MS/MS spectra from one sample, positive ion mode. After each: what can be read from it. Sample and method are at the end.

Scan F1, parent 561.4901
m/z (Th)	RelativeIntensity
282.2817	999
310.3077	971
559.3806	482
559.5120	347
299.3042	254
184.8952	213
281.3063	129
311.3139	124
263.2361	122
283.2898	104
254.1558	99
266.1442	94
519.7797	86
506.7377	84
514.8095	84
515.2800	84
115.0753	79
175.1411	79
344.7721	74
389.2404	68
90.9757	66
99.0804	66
Best ion formula, uncertain: C36H65O4+. A better scan would help confirm this. Some main peaks are unassigned, so the spectrum may be mixed. tR 8.8 min.

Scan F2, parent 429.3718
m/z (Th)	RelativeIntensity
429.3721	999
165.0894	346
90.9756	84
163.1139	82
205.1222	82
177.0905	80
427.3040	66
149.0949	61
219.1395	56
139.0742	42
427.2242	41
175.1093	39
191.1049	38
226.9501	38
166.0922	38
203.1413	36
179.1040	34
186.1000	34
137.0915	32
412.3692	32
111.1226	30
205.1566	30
Best ion formula, uncertain: C29H49O2+. tR 9.1 min.

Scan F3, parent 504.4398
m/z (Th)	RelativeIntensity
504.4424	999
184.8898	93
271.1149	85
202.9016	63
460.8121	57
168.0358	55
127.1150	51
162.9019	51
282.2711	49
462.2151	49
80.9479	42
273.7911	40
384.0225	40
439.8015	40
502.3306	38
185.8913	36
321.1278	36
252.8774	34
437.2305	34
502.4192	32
Ion formula C30H59NNaO3+; adduct and structure open. This ion alone may not settle the call. tR 8.7 min.

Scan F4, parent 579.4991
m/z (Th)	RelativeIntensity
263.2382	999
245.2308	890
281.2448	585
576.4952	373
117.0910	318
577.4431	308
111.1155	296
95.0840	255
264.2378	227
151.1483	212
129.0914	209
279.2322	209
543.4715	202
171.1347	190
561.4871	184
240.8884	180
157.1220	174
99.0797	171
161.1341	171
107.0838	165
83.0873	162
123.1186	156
Ion formula C36H67O5+; adduct and structure open. tR 8.8 min.

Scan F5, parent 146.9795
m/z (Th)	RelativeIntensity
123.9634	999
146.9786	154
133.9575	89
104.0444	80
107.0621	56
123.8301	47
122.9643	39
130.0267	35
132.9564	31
Likely inorganic or metal-containing ion. Estimated probability 0.80. tR 8.8 min.

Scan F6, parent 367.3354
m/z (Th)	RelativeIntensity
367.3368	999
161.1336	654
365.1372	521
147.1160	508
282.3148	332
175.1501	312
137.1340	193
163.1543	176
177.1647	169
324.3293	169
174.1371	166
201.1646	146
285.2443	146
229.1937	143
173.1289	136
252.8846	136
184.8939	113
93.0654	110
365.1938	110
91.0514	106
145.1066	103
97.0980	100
Best ion formula, uncertain: C27H43+. A better scan would help confirm this. tR 8.9 min.

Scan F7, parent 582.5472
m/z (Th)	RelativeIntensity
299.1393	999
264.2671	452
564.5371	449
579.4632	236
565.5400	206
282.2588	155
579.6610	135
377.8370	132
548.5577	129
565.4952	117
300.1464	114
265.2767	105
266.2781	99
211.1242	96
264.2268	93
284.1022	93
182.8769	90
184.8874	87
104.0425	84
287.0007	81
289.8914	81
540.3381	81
Ion formula C36H72NO4+; adduct and structure open. Some main peaks are unassigned, so the spectrum may be mixed. tR 8.7 min.

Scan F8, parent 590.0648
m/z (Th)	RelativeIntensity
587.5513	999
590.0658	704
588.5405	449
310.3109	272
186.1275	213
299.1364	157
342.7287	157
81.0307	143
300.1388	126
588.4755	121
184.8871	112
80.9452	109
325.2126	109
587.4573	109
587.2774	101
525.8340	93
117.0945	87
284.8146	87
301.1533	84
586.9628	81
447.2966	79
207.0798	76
Likely inorganic or metal-containing ion. A better scan would help confirm this. Estimated probability 0.77. tR 8.7 min.

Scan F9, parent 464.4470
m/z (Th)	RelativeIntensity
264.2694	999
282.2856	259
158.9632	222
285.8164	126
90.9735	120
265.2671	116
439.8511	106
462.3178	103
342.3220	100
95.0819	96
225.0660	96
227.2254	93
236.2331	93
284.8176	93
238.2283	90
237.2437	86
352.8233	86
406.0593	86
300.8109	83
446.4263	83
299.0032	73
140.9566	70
Best ion formula, uncertain: C30H58NO2+. tR 8.7 min.

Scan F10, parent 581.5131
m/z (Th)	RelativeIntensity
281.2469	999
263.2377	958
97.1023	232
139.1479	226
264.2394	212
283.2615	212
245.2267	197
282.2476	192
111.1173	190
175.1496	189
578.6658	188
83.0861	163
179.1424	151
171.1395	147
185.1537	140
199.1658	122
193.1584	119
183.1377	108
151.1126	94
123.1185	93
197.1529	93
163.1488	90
Ion C36H69O5+, likely [M+H]+ of C36H68O5; structure open. Class: Fatty Acyls. Estimated probability 0.85. tR 9.1 min.
Candidates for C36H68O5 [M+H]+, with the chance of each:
- 12-[(Z,12R)-12-hydroxyoctadec-9-enoyl]oxyoctadecanoic acid, CCCCCCC(O)CC=CCCCCCCCC(=O)OC(CCCCCC)CCCCCCCCCCC(=O)O, p=13%
- 10-[(E)-17-carboxyheptadec-6-en-9-yl]oxyoctadecanoic acid, CCCCCC=CCC(CCCCCCCCC(=O)O)OC(CCCCCCCC)CCCCCCCCC(=O)O, p=4%
- other, p=83%
Peaks:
- 283.2615 = C18H35O2+
- 281.2469 = C18H33O2+
- 263.2377 = C18H31O+
- 245.2267 = C18H29+
- 197.1529 = C12H21O2+
- 193.1584 = C13H21O+
- 185.1537 = C11H21O2+
- 183.1377 = C11H19O2+
- 179.1424 = C12H19O+
- 175.1496 = C13H19+
- 163.1488 = C12H19+
- 151.1126 = C10H15O+
- 139.1479 = C10H19+
- 111.1173 = C8H15+
- 97.1023 = C7H13+
- 83.0861 = C6H11+

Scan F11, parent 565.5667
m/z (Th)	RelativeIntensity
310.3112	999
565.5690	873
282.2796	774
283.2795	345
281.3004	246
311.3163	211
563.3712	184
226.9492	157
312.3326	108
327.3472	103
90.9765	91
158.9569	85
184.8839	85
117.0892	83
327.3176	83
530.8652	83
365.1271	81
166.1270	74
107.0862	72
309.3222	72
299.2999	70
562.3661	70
Best ion formula, uncertain: C36H73N2O2+. Estimated probability 0.56. tR 8.8 min.
Candidates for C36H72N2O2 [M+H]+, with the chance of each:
- N-[2-(hexadecanoylamino)ethyl]octadecanamide, CCCCCCCCCCCCCCCCCC(=O)NCCNC(=O)CCCCCCCCCCCCCCC, p=32%
- N-[4-(hexadecanoylamino)butyl]hexadecanamide, CCCCCCCCCCCCCCCC(=O)NCCCCNC(=O)CCCCCCCCCCCCCCC, p=3%
- other, p=65%
Peaks:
- 565.5690 = C36H73N2O2+ precursor
- 310.3112 = C20H40NO+
- 282.2796 = C18H36NO+
- 107.0862 = C8H11+

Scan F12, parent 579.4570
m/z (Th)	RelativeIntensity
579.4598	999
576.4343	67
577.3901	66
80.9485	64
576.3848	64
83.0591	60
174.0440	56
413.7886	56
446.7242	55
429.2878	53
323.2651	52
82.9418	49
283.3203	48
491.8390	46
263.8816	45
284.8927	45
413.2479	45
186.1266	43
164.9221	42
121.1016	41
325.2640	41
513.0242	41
Best ion formula, uncertain: C33H64NaO6+. This ion alone may not settle the call. tR 8.7 min.

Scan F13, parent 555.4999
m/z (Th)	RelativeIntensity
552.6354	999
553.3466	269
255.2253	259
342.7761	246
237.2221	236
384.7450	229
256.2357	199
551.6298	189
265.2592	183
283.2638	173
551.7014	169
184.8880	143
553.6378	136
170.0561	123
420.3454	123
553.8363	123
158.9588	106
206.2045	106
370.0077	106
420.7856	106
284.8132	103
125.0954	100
Ion formula C34H67O5+; adduct and structure open. A better scan would help confirm this. Some main peaks are unassigned, so the spectrum may be mixed. tR 9.0 min.

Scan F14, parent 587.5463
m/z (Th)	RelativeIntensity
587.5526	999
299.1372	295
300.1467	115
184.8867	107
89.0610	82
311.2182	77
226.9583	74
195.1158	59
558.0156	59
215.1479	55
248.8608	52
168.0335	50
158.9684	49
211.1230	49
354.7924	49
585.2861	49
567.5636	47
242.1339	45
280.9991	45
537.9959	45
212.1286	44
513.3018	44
Best ion formula, uncertain: C36H72N2NaO2+. This ion alone may not settle the call. tR 8.8 min.

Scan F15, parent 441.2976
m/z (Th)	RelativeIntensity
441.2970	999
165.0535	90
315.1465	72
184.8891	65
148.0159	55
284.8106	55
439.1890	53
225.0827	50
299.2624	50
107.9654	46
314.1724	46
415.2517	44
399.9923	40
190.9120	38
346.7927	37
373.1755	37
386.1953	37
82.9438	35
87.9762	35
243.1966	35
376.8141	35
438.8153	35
Ion formula C26H42NaO4+; adduct and structure open. This ion alone may not settle the call. tR 8.6 min.

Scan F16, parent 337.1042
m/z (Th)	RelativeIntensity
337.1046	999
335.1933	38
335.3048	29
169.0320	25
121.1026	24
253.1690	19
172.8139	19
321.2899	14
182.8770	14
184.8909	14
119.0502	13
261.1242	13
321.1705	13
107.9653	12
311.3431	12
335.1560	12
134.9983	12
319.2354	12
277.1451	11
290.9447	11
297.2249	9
Best ion formula, uncertain: C18H18NaO5+. A better scan would help confirm this. tR 9.1 min.

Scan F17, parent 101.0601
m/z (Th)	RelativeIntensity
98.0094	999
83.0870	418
Best ion formula, uncertain: C5H9O2+. May be an in-source fragment. tR 8.7 min.

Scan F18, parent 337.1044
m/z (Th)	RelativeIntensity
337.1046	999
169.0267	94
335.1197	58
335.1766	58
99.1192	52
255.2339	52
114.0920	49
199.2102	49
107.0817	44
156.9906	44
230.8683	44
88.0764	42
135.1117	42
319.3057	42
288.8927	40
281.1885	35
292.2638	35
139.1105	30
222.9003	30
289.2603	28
Best ion formula, uncertain: C18H18NaO5+. A better scan would help confirm this. tR 8.5 min.

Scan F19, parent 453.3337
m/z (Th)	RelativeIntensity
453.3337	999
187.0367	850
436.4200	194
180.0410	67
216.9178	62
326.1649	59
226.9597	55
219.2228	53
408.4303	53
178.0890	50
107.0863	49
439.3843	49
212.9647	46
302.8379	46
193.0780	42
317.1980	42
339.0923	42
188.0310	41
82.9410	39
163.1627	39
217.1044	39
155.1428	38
Best ion formula, uncertain: C30H45O3+. A better scan would help confirm this. Some main peaks are unassigned, so the spectrum may be mixed. tR 9.1 min.

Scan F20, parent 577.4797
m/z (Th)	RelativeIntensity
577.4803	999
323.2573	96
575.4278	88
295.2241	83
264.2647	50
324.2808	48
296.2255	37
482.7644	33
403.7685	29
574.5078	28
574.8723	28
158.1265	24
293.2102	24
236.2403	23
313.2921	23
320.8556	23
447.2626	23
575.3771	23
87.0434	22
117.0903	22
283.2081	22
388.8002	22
Best ion formula, uncertain: C36H65O5+. A better scan would help confirm this. tR 8.9 min.

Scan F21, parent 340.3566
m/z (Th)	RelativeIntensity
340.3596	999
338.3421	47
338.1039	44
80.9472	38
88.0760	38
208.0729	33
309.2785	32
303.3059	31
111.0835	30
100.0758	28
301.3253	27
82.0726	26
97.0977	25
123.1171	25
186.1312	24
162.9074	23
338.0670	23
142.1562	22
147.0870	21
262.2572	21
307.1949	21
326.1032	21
Best ion formula, uncertain: C22H46NO+. A better scan would help confirm this. tR 8.5 min.

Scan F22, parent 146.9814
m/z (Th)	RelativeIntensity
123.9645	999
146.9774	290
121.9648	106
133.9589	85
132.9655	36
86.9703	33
Likely inorganic or metal-containing ion. Estimated probability 0.80. tR 8.7 min.

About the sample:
Source: Homo sapiens
MS platform: impact
This injection: extract: ethanol-water (9:1); material: feces; method: C18 reverse phase, ESI positive, Maxis Impact HD; clinical group: healthy; time: day 0
Data set: Malawi Legume Study
MassIVE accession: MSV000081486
